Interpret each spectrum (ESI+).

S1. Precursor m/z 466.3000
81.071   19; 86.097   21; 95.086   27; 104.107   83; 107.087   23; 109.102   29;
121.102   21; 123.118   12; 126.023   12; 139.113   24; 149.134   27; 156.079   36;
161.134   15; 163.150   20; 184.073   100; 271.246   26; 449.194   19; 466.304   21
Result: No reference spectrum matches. No confident formula. Fragments with one fitting formula: 104.107 C5H14NO+, 95.086 C7H11+, 86.097 C5H12N+, 81.071 C6H9+. Retention 4.5 min.

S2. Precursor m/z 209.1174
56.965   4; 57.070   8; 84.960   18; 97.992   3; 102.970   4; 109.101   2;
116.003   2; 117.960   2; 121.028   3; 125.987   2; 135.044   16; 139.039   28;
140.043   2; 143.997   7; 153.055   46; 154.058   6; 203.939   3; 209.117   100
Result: Tentative composition C12H17O3+. May be an in-source fragment. Confidence 0.84. Retention 4.5 min.
Peaks: 57.070 = C4H9+ | 109.101 = C8H13+ | 121.028 = C7H5O2+ | 135.044 = C8H7O2+ | 139.039 = C7H7O3+ | 153.055 = C8H9O3+ | 209.117 = C12H17O3+ precursor

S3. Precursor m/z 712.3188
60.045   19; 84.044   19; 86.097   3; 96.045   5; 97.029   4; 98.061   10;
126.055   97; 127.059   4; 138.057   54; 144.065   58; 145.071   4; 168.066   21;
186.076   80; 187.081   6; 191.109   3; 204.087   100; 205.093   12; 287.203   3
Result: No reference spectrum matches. No confident formula. Fragments with one fitting formula: 168.066 C8H10NO3+, 144.065 C6H10NO3+, 96.045 C5H6NO+, 84.044 C4H6NO+, 60.045 C2H6NO+. Retention 4.5 min.

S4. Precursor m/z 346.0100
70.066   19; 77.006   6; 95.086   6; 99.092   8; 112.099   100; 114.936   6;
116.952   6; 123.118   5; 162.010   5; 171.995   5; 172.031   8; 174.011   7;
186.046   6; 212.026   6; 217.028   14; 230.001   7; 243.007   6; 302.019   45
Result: Likely iron adduct ion: FeC10H14N2O8+. A better scan would help confirm this. Confidence 0.70. Retention 4.5 min.

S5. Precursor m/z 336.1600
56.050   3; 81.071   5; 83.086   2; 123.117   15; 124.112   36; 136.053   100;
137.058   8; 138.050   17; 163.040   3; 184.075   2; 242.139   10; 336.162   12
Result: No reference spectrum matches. No confident formula. Fragments with one fitting formula: 124.112 C8H14N+, 123.117 C9H15+, 81.071 C6H9+. Retention 4.6 min.

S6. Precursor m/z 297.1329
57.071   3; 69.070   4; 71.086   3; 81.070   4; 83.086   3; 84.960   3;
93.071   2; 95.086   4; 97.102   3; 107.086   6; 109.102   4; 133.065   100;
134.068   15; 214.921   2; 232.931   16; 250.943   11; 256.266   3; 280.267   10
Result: Ion C15H21O6+, likely [M+H]+ of C15H20O6; structure open. Confidence 0.83. Retention 4.6 min.
Peaks: 69.070 = C5H9+ | 107.086 = C8H11+ | 133.065 = C9H9O+

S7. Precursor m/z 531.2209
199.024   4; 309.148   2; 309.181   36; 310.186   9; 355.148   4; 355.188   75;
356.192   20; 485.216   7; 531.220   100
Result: Ion C26H36NaO10+, likely [M+Na]+ of C26H36O10; structure open. Confidence 0.90. Retention 4.5 min.
Peaks: 199.024 = C8H7O6+ | 309.181 = C19H26NaO2+ | 355.188 = C20H28NaO4+ | 485.216 = C25H34NaO8+ | 531.220 = C26H36NaO10+ precursor

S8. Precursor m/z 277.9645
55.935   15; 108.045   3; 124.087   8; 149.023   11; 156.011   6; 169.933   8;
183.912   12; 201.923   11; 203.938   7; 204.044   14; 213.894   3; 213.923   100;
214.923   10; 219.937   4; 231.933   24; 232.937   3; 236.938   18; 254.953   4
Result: Reads as inorganic or metal-containing ion. Confidence 0.80. Retention 4.5 min.

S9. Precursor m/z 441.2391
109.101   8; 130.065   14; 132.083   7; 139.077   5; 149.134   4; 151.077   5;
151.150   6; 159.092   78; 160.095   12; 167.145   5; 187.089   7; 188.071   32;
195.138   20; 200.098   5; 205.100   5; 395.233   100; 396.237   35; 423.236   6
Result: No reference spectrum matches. No confident formula. Neutral losses: CH2O2 to 395.233. Fragments with one fitting formula: 159.092 C10H11N2+, 130.065 C9H8N+, 109.101 C8H13+. Retention 4.6 min.

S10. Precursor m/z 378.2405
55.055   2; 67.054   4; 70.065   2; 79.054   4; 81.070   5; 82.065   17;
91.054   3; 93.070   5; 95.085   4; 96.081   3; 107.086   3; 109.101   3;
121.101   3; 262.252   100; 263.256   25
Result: Composition C18H37NO5P+; not identified further. Retention 4.5 min.

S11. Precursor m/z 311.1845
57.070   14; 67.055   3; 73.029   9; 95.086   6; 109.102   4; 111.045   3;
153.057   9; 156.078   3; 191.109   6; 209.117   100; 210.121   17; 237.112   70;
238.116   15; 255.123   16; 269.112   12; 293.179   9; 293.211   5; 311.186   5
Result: Ion C17H27O5+, likely [M+H]+ of C17H26O5; structure open. Confidence 0.85. Retention 4.5 min.
Peaks: 57.070 = C4H9+ | 73.029 = C3H5O2+ | 95.086 = C7H11+ | 209.117 = C12H17O3+ | 237.112 = C13H17O4+ | 255.123 = C13H19O5+ | 311.186 = C17H27O5+ precursor

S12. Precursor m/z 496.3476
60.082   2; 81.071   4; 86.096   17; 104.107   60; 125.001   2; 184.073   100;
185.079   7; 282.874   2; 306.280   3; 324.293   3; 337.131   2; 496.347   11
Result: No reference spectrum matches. No confident formula. Fragments with one fitting formula: 104.107 C5H14NO+, 86.096 C5H12N+. Retention 4.6 min.

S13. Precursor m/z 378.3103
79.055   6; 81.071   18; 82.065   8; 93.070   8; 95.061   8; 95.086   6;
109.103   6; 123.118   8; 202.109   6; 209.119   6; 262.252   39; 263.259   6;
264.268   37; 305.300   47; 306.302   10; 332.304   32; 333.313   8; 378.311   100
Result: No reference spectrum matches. No confident formula. Neutral losses: CH2O2 to 332.304. Fragments with one fitting formula: 95.086 C7H11+, 95.061 C5H7N2+, 93.070 C7H9+, 82.065 C5H8N+, 81.071 C6H9+, 79.055 C6H7+. Retention 4.4 min.

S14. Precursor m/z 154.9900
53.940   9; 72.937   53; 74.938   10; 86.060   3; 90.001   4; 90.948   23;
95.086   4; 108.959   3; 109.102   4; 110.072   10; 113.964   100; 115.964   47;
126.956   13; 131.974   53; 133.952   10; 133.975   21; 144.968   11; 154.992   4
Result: Reads as inorganic or metal-containing ion. Confidence 0.80. Retention 4.5 min.

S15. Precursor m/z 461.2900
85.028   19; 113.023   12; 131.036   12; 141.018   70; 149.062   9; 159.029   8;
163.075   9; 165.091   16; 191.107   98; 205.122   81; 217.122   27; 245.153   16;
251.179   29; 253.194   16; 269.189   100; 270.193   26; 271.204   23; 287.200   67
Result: Ion C27H41O6+, likely [M+H]+ of C27H40O6; structure open. A better scan would help confirm this. Confidence 0.77. Retention 4.5 min.
Peaks: 85.028 = C4H5O2+ | 113.023 = C5H5O3+ | 141.018 = C6H5O4+ | 159.029 = C6H7O5+ | 163.075 = C10H11O2+ | 165.091 = C10H13O2+ | 191.107 = C12H15O2+ | 205.122 = C13H17O2+ | 217.122 = C14H17O2+ | 245.153 = C16H21O2+ | 251.179 = C19H23+ | 253.194 = C19H25+ | 269.189 = C19H25O+ | 271.204 = C19H27O+ | 287.200 = C19H27O2+

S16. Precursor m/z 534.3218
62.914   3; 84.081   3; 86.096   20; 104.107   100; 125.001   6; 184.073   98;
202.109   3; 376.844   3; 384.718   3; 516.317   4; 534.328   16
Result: Probably PC 18:2, C26H48NO8P, as [M+H]+. Confidence 0.88. Retention 4.6 min.
Peaks: 86.096 = C5H12N+ | 104.107 = C5H14NO+ | 184.073 = C5H15NO4P+

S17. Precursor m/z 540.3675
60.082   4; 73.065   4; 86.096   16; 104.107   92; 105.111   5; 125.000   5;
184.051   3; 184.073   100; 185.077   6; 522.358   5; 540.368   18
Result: Ion C26H55NO8P+, likely [M+H]+ of C26H54NO8P; structure open. Likely class: Glycerophospholipids. Confidence 0.93. Retention 4.6 min.
Peaks: 73.065 = C4H9O+ | 86.096 = C5H12N+ | 104.107 = C5H14NO+ | 125.000 = C2H6O4P+ | 184.073 = C5H15NO4P+ | 522.358 = C26H53NO7P+ | 540.368 = C26H55NO8P+ precursor

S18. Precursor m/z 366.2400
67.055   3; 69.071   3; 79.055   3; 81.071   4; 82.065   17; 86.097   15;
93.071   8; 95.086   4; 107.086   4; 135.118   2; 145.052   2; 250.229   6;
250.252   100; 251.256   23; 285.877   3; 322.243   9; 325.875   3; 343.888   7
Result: Ion C17H37NO5P+, likely [M+H]+ of C17H36NO5P; structure open. Retention 4.6 min.

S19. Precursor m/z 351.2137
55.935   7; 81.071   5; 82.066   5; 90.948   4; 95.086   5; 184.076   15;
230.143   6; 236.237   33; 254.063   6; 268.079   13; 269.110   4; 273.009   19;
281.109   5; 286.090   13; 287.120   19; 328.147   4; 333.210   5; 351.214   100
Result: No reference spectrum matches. No confident formula. Fragments with one fitting formula: 95.086 C7H11+, 82.066 C5H8N+, 81.071 C6H9+. Retention 4.5 min.

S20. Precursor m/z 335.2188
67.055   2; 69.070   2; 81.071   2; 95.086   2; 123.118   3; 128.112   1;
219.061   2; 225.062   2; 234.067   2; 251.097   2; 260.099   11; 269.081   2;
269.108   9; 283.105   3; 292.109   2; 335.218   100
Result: Tentative composition C18H32NaO4+. A better scan would help confirm this. Retention 4.5 min.

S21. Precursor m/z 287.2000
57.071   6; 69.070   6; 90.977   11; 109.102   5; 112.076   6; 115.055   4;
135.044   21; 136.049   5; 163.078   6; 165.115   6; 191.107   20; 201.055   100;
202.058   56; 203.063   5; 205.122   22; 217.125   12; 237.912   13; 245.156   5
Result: Tentative composition C19H27O2+. A better scan would help confirm this. Much of the strong signal is not assigned to this ion. Retention 4.5 min.

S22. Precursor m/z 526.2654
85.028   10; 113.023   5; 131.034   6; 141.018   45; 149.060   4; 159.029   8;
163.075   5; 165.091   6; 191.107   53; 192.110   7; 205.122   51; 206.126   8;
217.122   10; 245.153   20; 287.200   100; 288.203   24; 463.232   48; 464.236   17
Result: Ion C26H40NO10+, likely [M+NH4]+ of C26H36O10; structure open. Likely class: Prenol lipids. Confidence 0.88. Retention 4.5 min.
Peaks: 85.028 = C4H5O2+ | 113.023 = C5H5O3+ | 131.034 = C5H7O4+ | 141.018 = C6H5O4+ | 149.060 = C9H9O2+ | 159.029 = C6H7O5+ | 163.075 = C10H11O2+ | 165.091 = C10H13O2+ | 191.107 = C12H15O2+ | 205.122 = C13H17O2+ | 217.122 = C14H17O2+ | 245.153 = C16H21O2+ | 287.200 = C19H27O2+ | 463.232 = C25H35O8+

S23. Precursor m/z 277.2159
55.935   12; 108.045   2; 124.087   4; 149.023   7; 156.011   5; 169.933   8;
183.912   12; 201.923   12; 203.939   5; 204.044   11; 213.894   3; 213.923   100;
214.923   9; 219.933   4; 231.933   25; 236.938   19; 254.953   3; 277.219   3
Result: Tentative composition C18H29O2+. Much of the strong signal is not assigned to this ion. Retention 4.5 min.

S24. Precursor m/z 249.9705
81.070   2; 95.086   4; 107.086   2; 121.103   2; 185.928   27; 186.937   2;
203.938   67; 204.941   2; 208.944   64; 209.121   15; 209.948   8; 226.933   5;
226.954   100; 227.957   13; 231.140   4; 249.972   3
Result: Reads as inorganic or metal-containing ion. Confidence 0.80. Retention 4.6 min.

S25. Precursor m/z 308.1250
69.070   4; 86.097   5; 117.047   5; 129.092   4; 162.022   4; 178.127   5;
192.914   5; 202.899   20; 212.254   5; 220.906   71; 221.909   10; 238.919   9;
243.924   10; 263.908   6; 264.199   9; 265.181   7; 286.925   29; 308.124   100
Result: Composition C17H19NNaO3+; not identified further. Another ion of the same compound would help confirm this. Much of the strong signal is not assigned to this ion. Retention 4.6 min.

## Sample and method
Source: Homo sapiens
Mass spectrometer: Q Exactive
Study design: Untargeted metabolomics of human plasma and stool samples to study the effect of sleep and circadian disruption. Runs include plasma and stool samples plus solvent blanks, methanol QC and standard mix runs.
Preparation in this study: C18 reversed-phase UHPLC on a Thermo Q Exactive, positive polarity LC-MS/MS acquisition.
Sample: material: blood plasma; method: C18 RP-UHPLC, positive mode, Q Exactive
Project: ONR HumanStudy
MassIVE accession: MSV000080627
